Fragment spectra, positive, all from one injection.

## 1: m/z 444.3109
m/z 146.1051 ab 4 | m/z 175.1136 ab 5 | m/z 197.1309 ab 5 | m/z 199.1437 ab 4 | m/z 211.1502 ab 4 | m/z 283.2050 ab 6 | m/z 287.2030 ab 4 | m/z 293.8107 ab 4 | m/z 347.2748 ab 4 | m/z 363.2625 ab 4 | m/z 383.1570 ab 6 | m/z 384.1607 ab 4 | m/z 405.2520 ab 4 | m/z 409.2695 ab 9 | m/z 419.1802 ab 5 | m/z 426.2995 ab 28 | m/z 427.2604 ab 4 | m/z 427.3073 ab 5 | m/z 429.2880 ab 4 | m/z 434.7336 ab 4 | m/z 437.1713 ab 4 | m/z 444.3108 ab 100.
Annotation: Best ion formula, uncertain: C27H42NO4+. It comes off at 5.4 min.

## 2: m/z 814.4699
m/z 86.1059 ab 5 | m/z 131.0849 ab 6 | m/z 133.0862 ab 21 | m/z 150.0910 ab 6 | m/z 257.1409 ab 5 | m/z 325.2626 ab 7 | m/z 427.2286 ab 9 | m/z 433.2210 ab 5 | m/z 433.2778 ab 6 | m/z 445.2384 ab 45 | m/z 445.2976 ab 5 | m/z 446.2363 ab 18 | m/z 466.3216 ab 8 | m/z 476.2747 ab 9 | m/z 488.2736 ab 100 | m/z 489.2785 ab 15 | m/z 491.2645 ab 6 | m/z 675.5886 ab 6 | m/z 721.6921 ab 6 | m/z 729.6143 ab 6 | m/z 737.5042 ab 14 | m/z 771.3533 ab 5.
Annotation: Small ions: 150.0910 C9H12NO+, 131.0849 C10H11+. It comes off at 5.7 min.

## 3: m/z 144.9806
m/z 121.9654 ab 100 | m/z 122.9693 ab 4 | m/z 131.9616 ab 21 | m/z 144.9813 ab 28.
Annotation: Reads as inorganic or metal-containing ion. It comes off at 5.6 min.

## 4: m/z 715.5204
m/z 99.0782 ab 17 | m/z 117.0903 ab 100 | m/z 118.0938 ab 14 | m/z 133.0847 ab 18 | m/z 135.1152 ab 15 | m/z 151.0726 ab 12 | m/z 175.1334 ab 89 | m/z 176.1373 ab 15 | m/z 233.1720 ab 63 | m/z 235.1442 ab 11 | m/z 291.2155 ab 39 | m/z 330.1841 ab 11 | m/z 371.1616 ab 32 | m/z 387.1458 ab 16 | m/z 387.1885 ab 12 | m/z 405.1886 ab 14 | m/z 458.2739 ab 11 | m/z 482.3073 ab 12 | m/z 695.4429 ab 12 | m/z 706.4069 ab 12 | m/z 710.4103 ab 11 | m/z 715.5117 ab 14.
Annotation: Likely PPG (12), CC(O)COC(C)COC(C)COC(C)COC(C)COC(C)COC(C)COC(C)COC(C)COC(C)COC(C)COC(C)CO (C36H74O13, [M+H]+). It comes off at 5.5 min.

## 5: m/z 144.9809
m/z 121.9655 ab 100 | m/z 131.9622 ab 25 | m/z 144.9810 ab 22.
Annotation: Reads as inorganic or metal-containing ion. It comes off at 5.6 min.

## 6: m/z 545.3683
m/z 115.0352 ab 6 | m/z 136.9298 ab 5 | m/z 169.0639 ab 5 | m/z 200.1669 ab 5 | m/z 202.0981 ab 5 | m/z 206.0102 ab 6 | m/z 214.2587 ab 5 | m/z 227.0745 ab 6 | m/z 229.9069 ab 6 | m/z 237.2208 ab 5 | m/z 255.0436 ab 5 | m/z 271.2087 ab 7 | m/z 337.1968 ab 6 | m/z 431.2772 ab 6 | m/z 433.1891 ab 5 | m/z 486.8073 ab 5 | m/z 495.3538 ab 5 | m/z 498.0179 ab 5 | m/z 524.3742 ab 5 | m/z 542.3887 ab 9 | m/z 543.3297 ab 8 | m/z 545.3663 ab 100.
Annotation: Best ion formula, uncertain: C27H54NaO9+. Another ion of the same compound would help confirm this. It comes off at 5.7 min.

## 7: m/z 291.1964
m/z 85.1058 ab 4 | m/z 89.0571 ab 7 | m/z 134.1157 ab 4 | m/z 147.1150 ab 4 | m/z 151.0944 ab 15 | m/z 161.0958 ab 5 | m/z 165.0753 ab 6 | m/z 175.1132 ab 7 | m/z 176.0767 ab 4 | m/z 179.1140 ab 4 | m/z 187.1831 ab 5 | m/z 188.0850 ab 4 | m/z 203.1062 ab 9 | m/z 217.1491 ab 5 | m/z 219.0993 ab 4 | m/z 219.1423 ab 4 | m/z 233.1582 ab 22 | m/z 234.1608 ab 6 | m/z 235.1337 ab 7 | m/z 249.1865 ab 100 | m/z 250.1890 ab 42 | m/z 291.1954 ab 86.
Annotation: Best ion formula, uncertain: C18H27O3+. A better scan would help confirm this. It comes off at 5.7 min.

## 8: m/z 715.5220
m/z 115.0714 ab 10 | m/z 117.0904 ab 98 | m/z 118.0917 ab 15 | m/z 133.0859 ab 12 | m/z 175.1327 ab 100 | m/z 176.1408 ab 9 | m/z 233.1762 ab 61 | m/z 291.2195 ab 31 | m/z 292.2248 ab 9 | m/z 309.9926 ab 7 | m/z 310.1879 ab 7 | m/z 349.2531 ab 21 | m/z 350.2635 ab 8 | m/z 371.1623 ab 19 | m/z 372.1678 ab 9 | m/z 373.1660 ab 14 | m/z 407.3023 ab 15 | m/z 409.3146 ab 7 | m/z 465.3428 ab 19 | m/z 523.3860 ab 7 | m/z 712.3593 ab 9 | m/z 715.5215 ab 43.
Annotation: Likely PPG (12), CC(O)COC(C)COC(C)COC(C)COC(C)COC(C)COC(C)COC(C)COC(C)COC(C)COC(C)COC(C)CO (C36H74O13, [M+H]+). A better scan would help confirm this. It comes off at 5.6 min.
Candidates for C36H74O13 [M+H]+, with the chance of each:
PPG (12), CC(O)COC(C)COC(C)COC(C)COC(C)COC(C)COC(C)COC(C)COC(C)COC(C)COC(C)COC(C)CO (0.78)
something else (0.22)
Peak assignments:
715.5215 precursor
409.3146 C21H45O7+
175.1327 C9H19O3+
133.0859 C6H13O3+
117.0904 C6H13O2+

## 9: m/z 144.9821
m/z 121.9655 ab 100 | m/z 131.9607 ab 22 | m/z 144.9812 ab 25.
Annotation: Reads as inorganic or metal-containing ion. It comes off at 5.6 min.

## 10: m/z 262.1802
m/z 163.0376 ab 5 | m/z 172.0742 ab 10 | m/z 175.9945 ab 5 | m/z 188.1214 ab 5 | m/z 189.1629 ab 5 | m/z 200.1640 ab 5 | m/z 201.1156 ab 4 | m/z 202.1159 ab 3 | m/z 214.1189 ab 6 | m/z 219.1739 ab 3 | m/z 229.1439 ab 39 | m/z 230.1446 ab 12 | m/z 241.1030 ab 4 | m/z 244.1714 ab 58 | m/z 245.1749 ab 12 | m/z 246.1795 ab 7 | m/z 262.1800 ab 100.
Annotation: Ion formula C16H24NO2+; adduct and structure open. A better scan would help confirm this. It comes off at 5.6 min.

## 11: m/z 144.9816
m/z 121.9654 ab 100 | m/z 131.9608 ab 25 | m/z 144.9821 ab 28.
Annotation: Reads as inorganic or metal-containing ion. It comes off at 5.6 min.

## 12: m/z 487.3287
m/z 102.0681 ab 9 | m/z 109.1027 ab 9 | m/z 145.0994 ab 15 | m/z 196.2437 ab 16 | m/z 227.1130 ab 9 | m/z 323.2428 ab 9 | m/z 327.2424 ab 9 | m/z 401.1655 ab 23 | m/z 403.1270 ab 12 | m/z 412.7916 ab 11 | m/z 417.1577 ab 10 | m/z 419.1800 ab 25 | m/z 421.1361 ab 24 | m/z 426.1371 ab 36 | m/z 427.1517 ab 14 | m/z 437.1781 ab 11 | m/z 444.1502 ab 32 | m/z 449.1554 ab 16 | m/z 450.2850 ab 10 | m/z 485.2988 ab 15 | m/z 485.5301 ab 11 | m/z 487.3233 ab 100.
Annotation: No annotation. It comes off at 5.4 min.

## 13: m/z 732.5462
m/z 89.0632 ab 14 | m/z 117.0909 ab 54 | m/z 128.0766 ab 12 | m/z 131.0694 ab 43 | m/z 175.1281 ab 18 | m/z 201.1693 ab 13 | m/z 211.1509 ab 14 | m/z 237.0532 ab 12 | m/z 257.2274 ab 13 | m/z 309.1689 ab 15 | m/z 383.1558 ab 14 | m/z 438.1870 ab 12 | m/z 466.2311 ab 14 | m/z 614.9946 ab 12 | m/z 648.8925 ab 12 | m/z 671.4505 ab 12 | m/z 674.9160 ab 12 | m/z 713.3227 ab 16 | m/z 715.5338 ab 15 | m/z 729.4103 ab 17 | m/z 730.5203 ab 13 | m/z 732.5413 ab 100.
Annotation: Best ion formula, uncertain: C36H78NO13+. It comes off at 5.6 min.

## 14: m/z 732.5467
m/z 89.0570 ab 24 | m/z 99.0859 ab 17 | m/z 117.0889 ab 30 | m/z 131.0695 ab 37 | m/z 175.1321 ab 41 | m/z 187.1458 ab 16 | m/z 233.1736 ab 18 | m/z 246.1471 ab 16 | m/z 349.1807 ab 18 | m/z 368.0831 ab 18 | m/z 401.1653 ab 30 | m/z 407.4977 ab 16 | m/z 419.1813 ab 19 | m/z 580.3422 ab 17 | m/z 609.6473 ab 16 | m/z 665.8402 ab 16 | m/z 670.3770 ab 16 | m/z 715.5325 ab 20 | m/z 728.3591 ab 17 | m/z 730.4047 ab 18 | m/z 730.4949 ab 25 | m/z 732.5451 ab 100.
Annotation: Best ion formula, uncertain: C36H78NO13+. It comes off at 5.6 min.

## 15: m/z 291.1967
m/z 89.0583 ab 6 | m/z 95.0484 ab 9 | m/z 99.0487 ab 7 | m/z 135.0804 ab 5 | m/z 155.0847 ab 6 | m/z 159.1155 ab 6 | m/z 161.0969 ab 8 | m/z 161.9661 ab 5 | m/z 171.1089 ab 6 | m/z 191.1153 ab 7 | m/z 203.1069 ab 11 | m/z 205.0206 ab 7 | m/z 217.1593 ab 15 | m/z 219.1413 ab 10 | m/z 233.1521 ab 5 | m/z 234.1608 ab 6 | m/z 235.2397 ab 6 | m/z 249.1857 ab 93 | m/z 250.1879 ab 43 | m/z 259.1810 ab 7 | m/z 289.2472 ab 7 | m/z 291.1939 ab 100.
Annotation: Best ion formula, uncertain: C18H27O3+. A better scan would help confirm this. It comes off at 5.6 min.

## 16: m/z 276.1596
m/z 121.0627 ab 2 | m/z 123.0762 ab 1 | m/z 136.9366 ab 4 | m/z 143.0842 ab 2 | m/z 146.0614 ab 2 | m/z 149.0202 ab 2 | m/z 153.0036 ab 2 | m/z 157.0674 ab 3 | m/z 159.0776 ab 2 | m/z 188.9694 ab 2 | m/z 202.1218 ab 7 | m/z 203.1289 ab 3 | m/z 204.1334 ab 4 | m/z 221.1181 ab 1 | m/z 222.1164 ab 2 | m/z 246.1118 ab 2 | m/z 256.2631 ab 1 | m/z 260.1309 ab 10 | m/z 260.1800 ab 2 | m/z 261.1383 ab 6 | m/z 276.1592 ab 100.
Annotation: Ion formula C16H22NO3+; adduct and structure open. A better scan would help confirm this. It comes off at 5.7 min.

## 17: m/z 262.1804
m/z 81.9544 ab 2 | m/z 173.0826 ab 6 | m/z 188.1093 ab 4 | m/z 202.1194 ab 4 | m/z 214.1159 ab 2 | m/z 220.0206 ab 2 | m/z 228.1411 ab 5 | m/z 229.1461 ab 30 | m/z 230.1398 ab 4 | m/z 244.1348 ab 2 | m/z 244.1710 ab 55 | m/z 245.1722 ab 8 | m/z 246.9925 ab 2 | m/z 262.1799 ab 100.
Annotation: Best ion formula, uncertain: C16H24NO2+. A better scan would help confirm this. It comes off at 5.6 min.

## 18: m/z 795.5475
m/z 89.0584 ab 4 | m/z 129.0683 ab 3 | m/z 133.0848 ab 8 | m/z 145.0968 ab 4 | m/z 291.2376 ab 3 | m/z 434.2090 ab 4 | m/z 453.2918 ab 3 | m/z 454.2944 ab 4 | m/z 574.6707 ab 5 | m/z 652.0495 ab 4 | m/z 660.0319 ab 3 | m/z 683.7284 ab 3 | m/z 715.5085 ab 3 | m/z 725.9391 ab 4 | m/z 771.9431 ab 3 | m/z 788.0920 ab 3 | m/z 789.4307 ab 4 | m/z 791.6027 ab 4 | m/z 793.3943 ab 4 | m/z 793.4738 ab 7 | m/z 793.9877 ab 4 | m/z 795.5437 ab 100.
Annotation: Best ion formula, uncertain: C39H80NaO14+. Another ion of the same compound would help confirm this. It comes off at 5.8 min.

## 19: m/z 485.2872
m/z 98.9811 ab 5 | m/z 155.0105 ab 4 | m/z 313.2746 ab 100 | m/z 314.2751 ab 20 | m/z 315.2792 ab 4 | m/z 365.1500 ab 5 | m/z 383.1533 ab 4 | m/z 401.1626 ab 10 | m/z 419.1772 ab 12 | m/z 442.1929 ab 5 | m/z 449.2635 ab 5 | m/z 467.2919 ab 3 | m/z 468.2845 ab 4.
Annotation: Ion formula C22H46O9P+; adduct and structure open. A better scan would help confirm this. It comes off at 5.5 min.

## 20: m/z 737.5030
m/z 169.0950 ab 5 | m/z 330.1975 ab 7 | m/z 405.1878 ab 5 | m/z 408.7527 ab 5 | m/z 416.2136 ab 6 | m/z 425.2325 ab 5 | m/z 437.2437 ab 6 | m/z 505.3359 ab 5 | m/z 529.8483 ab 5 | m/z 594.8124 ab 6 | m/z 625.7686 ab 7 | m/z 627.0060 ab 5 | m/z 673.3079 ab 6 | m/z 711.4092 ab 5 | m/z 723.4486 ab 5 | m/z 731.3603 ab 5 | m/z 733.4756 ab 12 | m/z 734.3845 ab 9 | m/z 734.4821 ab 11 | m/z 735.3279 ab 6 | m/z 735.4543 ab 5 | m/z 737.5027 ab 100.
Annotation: Ion formula C36H74NaO13+; adduct and structure open. Another ion of the same compound would help confirm this. It comes off at 5.5 min.

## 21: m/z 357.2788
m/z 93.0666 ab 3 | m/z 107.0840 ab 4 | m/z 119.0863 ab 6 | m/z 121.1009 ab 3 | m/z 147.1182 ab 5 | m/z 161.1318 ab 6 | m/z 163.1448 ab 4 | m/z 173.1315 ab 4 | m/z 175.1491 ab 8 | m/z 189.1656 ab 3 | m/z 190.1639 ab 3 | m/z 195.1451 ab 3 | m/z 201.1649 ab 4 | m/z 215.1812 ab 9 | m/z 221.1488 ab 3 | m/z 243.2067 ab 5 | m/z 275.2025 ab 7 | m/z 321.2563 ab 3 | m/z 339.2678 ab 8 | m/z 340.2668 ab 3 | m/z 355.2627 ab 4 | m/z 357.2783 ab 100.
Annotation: Ion formula C24H37O2+; adduct and structure open. It comes off at 5.4 min.

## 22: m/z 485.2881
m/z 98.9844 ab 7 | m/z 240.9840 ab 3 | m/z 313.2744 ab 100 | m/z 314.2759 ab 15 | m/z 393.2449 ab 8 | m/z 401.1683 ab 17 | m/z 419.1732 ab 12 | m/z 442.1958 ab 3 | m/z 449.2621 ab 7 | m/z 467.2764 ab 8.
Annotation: Ion formula C22H46O9P+; adduct and structure open. A better scan would help confirm this. It comes off at 5.5 min.

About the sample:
Sample origin: Homo sapiens
Mass spectrometer: maXis impact HD
Sample: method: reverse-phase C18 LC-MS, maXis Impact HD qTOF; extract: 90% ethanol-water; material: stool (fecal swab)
Data set: American Gut Phase 1 - Metabolomics
Tags: human, stool, fecal, metabolome
